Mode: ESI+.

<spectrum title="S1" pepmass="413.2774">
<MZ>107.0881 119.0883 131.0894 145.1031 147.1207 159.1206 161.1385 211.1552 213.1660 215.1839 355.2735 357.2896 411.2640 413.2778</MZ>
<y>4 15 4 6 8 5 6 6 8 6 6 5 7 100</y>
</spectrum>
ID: Fragments with one fitting formula: 161.1385 C6H17N4O+. Elutes at 8.5 min.

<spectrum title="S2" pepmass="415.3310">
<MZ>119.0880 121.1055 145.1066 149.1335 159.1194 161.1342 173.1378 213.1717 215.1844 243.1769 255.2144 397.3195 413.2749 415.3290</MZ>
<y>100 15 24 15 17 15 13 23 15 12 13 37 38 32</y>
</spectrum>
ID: Precursor loses H2O to 397.3195. Fragments with one fitting formula: 173.1378 C7H17N4O+, 149.1335 C11H17+. Elutes at 8.5 min.

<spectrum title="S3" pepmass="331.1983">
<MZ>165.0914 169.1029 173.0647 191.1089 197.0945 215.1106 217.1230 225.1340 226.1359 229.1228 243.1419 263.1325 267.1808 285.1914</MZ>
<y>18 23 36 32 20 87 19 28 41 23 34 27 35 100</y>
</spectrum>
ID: Precursor loses CH2O2 to 285.1914, CH2O2 + H2O to 267.1808. Elutes at 8.7 min.

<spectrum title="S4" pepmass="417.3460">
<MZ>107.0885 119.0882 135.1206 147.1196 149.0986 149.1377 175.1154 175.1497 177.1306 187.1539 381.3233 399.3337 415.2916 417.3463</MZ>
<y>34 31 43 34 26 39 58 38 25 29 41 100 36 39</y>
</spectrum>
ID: Best ion formula, uncertain: C26H45N2O2+. Some main peaks are unassigned, so the spectrum may be mixed. Elutes at 8.7 min.

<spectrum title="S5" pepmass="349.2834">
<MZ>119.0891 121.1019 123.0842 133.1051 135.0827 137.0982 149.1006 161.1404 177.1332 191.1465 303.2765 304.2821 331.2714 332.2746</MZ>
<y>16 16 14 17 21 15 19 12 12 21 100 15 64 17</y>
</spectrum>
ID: Best ion formula, uncertain: C21H37N2O2+. Some main peaks are unassigned, so the spectrum may be mixed. Elutes at 8.7 min.

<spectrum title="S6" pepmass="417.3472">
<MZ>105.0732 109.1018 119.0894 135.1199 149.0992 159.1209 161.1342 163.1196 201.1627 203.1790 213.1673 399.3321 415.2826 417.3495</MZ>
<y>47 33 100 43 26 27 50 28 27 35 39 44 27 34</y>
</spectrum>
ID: Best ion formula, uncertain: C26H45N2O2+. A better scan would help confirm this. Some main peaks are unassigned, so the spectrum may be mixed. Elutes at 8.8 min.

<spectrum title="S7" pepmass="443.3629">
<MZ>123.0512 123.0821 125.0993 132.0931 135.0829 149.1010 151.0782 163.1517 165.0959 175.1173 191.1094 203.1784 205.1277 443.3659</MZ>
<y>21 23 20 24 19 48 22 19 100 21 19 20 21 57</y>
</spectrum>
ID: No annotation. Elutes at 8.8 min.

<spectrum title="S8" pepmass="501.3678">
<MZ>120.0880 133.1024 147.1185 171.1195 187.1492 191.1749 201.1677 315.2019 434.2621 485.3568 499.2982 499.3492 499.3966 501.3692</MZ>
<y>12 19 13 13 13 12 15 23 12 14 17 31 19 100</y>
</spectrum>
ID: Best ion formula, uncertain: C30H49N2O4+. Elutes at 8.8 min.

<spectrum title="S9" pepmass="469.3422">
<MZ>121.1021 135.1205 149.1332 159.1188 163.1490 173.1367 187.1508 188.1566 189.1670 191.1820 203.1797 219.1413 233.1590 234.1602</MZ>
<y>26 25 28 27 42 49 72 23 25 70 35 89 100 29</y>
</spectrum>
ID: Fragments with one fitting formula: 163.1490 C12H19+, 149.1332 C11H17+, 121.1021 C9H13+. Elutes at 8.8 min.

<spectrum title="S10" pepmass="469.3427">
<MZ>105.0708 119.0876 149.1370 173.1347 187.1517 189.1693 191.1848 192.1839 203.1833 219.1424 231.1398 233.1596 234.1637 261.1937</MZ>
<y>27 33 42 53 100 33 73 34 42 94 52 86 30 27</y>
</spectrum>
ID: Best ion formula, uncertain: C29H45N2O3+. Another ion of the same compound would help confirm this. Some main peaks are unassigned, so the spectrum may be mixed. Elutes at 8.9 min.

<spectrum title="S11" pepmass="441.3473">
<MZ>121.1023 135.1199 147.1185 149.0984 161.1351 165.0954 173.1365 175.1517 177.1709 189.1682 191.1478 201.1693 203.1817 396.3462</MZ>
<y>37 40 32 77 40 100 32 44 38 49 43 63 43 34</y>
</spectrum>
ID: Best ion formula, uncertain: C28H45N2O2+. Some main peaks are unassigned, so the spectrum may be mixed. Elutes at 9.0 min.

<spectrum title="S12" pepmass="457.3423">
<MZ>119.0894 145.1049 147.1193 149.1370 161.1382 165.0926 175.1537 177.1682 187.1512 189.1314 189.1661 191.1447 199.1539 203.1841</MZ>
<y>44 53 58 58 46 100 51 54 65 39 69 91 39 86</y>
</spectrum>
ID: Fragments with one fitting formula: 161.1382 C6H17N4O+. Elutes at 9.0 min.

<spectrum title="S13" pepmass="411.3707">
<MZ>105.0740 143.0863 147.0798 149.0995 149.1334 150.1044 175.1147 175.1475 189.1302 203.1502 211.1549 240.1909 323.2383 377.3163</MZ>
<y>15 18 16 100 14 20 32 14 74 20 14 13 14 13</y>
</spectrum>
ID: Fragments with one fitting formula: 149.1334 C11H17+, 143.0863 C11H11+. Elutes at 9.1 min.

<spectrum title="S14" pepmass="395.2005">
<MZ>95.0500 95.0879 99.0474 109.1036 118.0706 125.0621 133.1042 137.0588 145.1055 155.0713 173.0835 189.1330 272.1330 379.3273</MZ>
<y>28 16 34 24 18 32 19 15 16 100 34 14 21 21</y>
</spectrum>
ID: Fragments with one fitting formula: 95.0500 C6H7O+. Elutes at 9.1 min.

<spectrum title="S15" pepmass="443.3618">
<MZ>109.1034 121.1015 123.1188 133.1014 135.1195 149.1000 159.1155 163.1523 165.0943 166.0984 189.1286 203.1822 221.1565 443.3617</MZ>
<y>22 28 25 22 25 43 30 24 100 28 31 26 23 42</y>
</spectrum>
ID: Fragments with one fitting formula: 133.1014 C10H13+, 121.1015 C9H13+. Elutes at 9.3 min.

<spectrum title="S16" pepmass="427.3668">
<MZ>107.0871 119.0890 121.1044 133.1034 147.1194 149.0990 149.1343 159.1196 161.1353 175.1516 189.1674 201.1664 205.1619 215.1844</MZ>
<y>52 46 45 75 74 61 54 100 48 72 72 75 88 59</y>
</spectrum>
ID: No confident match or formula. Elutes at 9.4 min.

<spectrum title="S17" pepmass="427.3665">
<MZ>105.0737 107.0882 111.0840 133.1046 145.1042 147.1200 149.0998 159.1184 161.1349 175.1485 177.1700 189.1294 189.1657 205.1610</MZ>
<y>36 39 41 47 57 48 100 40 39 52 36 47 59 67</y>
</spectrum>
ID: Best ion formula, uncertain: C28H47N2O+. Some main peaks are unassigned, so the spectrum may be mixed. Elutes at 9.4 min.

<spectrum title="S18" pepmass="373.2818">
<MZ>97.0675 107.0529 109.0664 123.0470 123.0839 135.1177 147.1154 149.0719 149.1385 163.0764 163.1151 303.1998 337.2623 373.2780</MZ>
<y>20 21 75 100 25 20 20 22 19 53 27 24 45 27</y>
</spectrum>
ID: Precursor loses 2 H2O to 337.2623. Fragments with one fitting formula: 149.1385 C5H17N4O+, 135.1177 C10H15+. Elutes at 9.5 min.

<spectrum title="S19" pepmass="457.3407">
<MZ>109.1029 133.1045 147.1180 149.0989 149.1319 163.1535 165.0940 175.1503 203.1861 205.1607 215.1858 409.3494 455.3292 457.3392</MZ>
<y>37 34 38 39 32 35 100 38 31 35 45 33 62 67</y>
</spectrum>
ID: Best ion formula, uncertain: C28H45N2O3+. Some main peaks are unassigned, so the spectrum may be mixed. Elutes at 9.6 min.

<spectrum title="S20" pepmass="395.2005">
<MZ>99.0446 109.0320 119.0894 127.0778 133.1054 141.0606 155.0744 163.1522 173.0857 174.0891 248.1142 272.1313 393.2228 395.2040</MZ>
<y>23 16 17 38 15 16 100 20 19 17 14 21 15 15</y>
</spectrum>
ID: Fragments with one fitting formula: 99.0446 C5H7O2+. Elutes at 9.6 min.

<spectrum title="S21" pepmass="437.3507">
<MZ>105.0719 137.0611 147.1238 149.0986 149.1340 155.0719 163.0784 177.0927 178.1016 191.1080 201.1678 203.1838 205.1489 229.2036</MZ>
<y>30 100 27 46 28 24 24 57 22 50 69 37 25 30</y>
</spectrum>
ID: Fragments with one fitting formula: 147.1238 C5H15N4O+. Elutes at 9.6 min.

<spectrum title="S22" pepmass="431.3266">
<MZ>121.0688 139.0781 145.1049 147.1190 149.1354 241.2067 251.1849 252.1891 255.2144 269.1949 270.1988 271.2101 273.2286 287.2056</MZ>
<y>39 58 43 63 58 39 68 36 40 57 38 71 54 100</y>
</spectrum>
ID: Best ion formula, uncertain: C26H43N2O3+. Some main peaks are unassigned, so the spectrum may be mixed. Elutes at 9.7 min.

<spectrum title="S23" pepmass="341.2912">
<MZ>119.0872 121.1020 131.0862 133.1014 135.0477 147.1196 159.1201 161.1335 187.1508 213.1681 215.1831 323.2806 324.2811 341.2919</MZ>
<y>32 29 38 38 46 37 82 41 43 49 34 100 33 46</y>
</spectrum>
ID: Precursor loses H2O to 323.2806. Fragments with one fitting formula: 133.1014 C10H13+, 131.0862 C10H11+, 121.1020 C9H13+. Elutes at 9.8 min.

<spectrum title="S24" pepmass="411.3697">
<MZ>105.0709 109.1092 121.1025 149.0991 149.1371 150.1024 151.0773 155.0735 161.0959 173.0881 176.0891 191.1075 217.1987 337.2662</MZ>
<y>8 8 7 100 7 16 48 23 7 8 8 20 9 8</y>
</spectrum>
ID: Fragments with one fitting formula: 105.0709 C8H9+. Elutes at 9.9 min.

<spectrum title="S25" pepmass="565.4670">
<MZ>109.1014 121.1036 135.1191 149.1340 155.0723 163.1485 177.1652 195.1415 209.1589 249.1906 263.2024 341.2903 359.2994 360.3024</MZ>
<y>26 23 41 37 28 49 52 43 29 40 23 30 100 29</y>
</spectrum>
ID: Fragments with one fitting formula: 163.1485 C12H19+, 109.1014 C8H13+. Elutes at 10.0 min.

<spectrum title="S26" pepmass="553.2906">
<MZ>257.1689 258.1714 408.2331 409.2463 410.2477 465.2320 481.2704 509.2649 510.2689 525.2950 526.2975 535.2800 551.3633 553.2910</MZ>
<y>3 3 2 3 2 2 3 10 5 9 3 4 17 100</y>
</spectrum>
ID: Precursor loses H2O to 535.2800, CO to 525.2950. Elutes at 10.1 min.

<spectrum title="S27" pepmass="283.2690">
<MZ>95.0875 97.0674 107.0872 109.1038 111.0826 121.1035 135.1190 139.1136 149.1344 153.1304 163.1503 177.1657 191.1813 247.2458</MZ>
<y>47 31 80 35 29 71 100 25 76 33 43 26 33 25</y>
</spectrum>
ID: Unknown. Elutes at 10.3 min.

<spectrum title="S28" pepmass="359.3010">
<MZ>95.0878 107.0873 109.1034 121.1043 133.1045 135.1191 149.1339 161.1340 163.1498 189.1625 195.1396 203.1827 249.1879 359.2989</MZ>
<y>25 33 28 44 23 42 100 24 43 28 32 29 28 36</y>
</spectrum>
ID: Not annotated. Elutes at 10.4 min.

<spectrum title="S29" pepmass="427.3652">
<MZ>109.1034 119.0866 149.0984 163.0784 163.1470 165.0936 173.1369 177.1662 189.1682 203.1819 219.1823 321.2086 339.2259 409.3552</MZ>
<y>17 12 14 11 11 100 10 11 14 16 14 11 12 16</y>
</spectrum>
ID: Precursor loses H2O to 409.3552. Elutes at 10.4 min.

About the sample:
Organisms in the study include: Homo sapiens, Rattus norvegicus
Mass spectrometer: maXis
Preparation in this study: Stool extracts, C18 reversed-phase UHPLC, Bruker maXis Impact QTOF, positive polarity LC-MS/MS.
Material: stool
Method: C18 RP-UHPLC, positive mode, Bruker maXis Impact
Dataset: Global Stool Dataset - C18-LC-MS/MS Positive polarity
